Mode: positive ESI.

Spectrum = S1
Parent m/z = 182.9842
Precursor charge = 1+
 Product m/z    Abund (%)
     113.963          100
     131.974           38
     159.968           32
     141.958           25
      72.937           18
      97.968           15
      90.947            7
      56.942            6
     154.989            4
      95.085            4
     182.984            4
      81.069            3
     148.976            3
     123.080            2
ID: Likely inorganic or metal-containing ion. Confidence 0.80. RT 518 s.

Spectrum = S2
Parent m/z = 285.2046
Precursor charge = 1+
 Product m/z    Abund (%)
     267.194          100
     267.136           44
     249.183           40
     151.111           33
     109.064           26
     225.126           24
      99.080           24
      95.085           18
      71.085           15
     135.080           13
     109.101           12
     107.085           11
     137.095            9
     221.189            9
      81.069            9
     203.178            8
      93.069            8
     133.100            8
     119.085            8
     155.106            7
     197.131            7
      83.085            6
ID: C16H29O4+; most likely C16H28O4 as [M+H]+. No structure assigned. Confidence 0.78. RT 522 s.
Peak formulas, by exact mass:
  m/z 71.085 C5H11+
  m/z 81.069 C6H9+
  m/z 83.085 C6H11+
  m/z 93.069 C7H9+ (loss of C9H20O4)
  m/z 95.085 C7H11+ (loss of C9H18O4)
  m/z 99.080 C6H11O+ (loss of C10H18O3)
  m/z 107.085 C8H11+ (loss of C8H18O4)
  m/z 109.064 C7H9O+ (loss of C9H20O3)
  m/z 109.101 C8H13+ (loss of C8H16O4)
  m/z 119.085 C9H11+ (loss of C7H18O4)
  m/z 133.100 C10H13+ (loss of C6H16O4)
  m/z 135.080 C9H11O+ (loss of C7H18O3)
  m/z 137.095 C9H13O+ (loss of C7H16O3)
  m/z 151.111 C10H15O+ (loss of C6H14O3)
  m/z 155.106 C9H15O2+ (loss of C7H14O2)
  m/z 197.131 C15H17+ (loss of CH12O4)
  m/z 203.178 C15H23+ (loss of CH6O4)
  m/z 221.189 C15H25O+ (loss of CH2O2 + H2O)
  m/z 249.183 C16H25O2+ (loss of 2 H2O)
  m/z 267.194 C16H27O3+ (loss of H2O)

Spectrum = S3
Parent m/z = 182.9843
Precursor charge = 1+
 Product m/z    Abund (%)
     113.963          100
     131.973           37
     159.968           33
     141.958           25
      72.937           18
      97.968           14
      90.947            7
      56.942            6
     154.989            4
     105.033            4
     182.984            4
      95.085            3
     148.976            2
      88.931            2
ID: Likely inorganic or metal-containing ion. Confidence 0.80. RT 524 s.

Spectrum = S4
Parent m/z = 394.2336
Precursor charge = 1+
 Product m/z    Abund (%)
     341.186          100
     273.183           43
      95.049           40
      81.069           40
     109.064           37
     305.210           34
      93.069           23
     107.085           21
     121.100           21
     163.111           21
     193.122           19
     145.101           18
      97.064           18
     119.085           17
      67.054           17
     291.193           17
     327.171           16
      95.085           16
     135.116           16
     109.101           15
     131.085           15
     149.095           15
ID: Ion formula probably C19H37ClNO5+. Confidence 0.82. RT 525 s.
Peak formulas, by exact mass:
  m/z 67.054 C5H7+
  m/z 81.069 C6H9+
  m/z 93.069 C7H9+
  m/z 95.049 C6H7O+
  m/z 95.085 C7H11+
  m/z 97.064 C6H9O+
  m/z 107.085 C8H11+
  m/z 109.064 C7H9O+
  m/z 109.101 C8H13+
  m/z 119.085 C9H11+
  m/z 121.100 C9H13+
  m/z 131.085 C10H11+
  m/z 135.116 C10H15+
  m/z 145.101 C11H13+
  m/z 149.095 C10H13O+
  m/z 163.111 C11H15O+
  m/z 193.122 C12H17O2+
  m/z 341.186 C19H30ClO3+ (loss of 2 H2O + NH3)

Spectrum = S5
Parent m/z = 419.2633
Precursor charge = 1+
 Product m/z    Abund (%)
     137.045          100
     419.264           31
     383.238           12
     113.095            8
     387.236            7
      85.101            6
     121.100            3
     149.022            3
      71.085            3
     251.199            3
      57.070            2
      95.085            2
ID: C22H35N4O4+; most likely C22H34N4O4 as [M+H]+. No structure assigned. Confidence 0.85. RT 528 s.
Peak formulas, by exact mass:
  m/z 85.101 C6H13+
  m/z 113.095 C7H13O+
  m/z 137.045 C5H5N4O+
  m/z 387.236 C21H31N4O3+ (loss of CH4O)
  m/z 419.264 C22H35N4O4+ (precursor)

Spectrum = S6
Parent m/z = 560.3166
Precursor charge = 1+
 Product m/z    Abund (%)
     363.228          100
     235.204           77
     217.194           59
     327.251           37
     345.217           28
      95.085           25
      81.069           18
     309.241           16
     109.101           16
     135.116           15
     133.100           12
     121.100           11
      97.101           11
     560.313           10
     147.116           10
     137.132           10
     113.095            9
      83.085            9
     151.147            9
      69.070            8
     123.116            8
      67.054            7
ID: Tentative formulas, best first: C24H51NO11P+ (94% of fragment height); C29H47NNaO8+ (94% of fragment height). Low-mass fragments fit 151.147 C11H19+, 147.116 C11H15+, 137.132 C10H17+, 135.116 C10H15+, 133.100 C10H13+, 123.116 C9H15+, 121.100 C9H13+, 113.095 C7H13O+, 109.101 C8H13+, 97.101 C7H13+, 95.085 C7H11+, 83.085 C6H11+, 81.069 C6H9+, 69.070 C5H9+, 67.054 C5H7+. RT 529 s.

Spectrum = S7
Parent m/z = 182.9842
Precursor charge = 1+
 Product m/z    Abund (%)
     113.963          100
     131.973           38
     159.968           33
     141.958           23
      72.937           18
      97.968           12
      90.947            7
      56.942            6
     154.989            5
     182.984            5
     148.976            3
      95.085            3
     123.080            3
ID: Likely inorganic or metal-containing ion. Confidence 0.80. RT 530 s.

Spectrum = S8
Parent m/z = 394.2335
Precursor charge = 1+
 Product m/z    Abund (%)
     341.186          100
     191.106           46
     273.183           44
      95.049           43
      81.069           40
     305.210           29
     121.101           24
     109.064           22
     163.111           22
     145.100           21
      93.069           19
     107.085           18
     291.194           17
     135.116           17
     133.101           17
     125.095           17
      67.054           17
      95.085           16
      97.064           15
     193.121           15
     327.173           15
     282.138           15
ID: Ion formula probably C19H37ClNO5+. Confidence 0.82. RT 532 s.
Peak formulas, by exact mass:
  m/z 67.054 C5H7+
  m/z 81.069 C6H9+
  m/z 93.069 C7H9+
  m/z 95.049 C6H7O+
  m/z 95.085 C7H11+
  m/z 97.064 C6H9O+
  m/z 107.085 C8H11+
  m/z 109.064 C7H9O+
  m/z 121.101 C9H13+
  m/z 125.095 C8H13O+
  m/z 133.101 C10H13+
  m/z 135.116 C10H15+
  m/z 145.100 C11H13+
  m/z 163.111 C11H15O+
  m/z 191.106 C12H15O2+
  m/z 193.121 C12H17O2+
  m/z 341.186 C19H30ClO3+ (loss of 2 H2O + NH3)

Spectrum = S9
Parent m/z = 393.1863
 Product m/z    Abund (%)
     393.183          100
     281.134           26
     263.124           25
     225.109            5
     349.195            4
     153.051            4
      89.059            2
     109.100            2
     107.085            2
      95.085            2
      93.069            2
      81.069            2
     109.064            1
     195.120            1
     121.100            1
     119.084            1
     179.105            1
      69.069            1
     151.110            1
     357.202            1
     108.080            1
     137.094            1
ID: Tentative formulas, best first: C19H30NaO7+ (71% of fragment height). Low-mass fragments fit 109.100 C8H13+, 109.064 C7H9O+, 107.085 C8H11+, 95.085 C7H11+, 93.069 C7H9+, 89.059 C4H9O2+, 81.069 C6H9+. RT 532 s.

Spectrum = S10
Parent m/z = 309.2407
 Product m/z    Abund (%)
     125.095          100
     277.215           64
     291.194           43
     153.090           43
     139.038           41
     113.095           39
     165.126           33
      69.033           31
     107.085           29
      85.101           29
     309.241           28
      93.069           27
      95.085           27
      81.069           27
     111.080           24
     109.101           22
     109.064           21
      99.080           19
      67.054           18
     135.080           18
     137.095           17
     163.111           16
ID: C19H33O3+; most likely C19H32O3 as [M+H]+. No structure assigned. Confidence 0.83. RT 534 s.
Peak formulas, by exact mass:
  m/z 67.054 C5H7+
  m/z 69.033 C4H5O+
  m/z 81.069 C6H9+
  m/z 85.101 C6H13+
  m/z 93.069 C7H9+
  m/z 95.085 C7H11+
  m/z 99.080 C6H11O+
  m/z 107.085 C8H11+
  m/z 109.064 C7H9O+
  m/z 109.101 C8H13+
  m/z 111.080 C7H11O+ (loss of C12H22O2)
  m/z 113.095 C7H13O+ (loss of C12H20O2)
  m/z 125.095 C8H13O+ (loss of C11H20O2)
  m/z 135.080 C9H11O+ (loss of C10H22O2)
  m/z 137.095 C9H13O+ (loss of C10H20O2)
  m/z 139.038 C7H7O3+ (loss of C12H26)
  m/z 153.090 C9H13O2+ (loss of C10H20O)
  m/z 163.111 C11H15O+ (loss of C8H18O2)
  m/z 165.126 C11H17O+ (loss of C8H16O2)
  m/z 277.215 C18H29O2+ (loss of CH4O)
  m/z 309.241 C19H33O3+ (precursor)

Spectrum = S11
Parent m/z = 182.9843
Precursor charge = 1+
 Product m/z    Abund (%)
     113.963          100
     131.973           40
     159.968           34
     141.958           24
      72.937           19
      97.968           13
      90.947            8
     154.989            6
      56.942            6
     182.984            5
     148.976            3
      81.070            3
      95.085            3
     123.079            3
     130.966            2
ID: Likely inorganic or metal-containing ion. Confidence 0.80. RT 536 s.

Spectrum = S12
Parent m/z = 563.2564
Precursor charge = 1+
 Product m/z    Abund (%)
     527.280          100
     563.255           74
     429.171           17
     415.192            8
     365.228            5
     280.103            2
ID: Losses from the precursor: HCl to 527.280. RT 538 s.

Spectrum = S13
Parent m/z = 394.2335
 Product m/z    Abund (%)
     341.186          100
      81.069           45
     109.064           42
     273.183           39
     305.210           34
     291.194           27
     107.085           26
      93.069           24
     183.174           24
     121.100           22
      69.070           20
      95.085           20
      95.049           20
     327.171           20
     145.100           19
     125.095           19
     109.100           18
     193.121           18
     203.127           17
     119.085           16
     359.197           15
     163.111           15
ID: Ion formula probably C19H37ClNO5+. Confidence 0.82. RT 538 s.
Peak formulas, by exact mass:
  m/z 69.070 C5H9+
  m/z 81.069 C6H9+
  m/z 93.069 C7H9+
  m/z 95.049 C6H7O+
  m/z 95.085 C7H11+
  m/z 107.085 C8H11+
  m/z 109.064 C7H9O+
  m/z 109.100 C8H13+
  m/z 119.085 C9H11+
  m/z 121.100 C9H13+
  m/z 125.095 C8H13O+
  m/z 145.100 C11H13+
  m/z 163.111 C11H15O+
  m/z 183.174 C12H23O+
  m/z 193.121 C12H17O2+
  m/z 203.127 C10H19O4+ (loss of C9H18ClNO)
  m/z 341.186 C19H30ClO3+ (loss of 2 H2O + NH3)
  m/z 359.197 C19H32ClO4+ (loss of H2O + NH3)

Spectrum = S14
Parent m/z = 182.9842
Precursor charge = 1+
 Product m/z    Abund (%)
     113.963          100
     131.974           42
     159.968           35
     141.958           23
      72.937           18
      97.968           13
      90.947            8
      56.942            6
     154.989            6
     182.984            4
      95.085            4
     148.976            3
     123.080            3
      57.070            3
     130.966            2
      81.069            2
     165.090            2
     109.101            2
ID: Likely inorganic or metal-containing ion. Confidence 0.80. RT 541 s.

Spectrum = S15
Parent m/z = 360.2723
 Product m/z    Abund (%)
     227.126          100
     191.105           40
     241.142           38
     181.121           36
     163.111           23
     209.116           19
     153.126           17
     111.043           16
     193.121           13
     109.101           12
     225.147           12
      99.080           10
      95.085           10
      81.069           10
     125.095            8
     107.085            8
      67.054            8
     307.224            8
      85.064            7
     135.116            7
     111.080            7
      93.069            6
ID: Ion formula probably C19H38NO5+. Another ion of the same compound would help confirm this. Confidence 0.82. RT 546 s.
Peak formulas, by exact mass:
  m/z 67.054 C5H7+
  m/z 81.069 C6H9+
  m/z 85.064 C5H9O+
  m/z 93.069 C7H9+
  m/z 95.085 C7H11+
  m/z 99.080 C6H11O+
  m/z 107.085 C8H11+
  m/z 109.101 C8H13+
  m/z 111.043 C6H7O2+
  m/z 111.080 C7H11O+
  m/z 125.095 C8H13O+
  m/z 135.116 C10H15+
  m/z 153.126 C10H17O+
  m/z 163.111 C11H15O+ (loss of C8H23NO4)
  m/z 181.121 C11H17O2+ (loss of C8H21NO3)
  m/z 191.105 C12H15O2+ (loss of C7H23NO3)
  m/z 193.121 C12H17O2+ (loss of C7H21NO3)
  m/z 307.224 C19H31O3+ (loss of 2 H2O + NH3)

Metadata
Source given for the study: environmental samples
Study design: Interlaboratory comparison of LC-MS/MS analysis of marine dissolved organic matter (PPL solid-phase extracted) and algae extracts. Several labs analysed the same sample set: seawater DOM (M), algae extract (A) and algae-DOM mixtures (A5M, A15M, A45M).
Material: algae extract
Extract: PPL solid-phase extraction
Method: laboratory 30
Title: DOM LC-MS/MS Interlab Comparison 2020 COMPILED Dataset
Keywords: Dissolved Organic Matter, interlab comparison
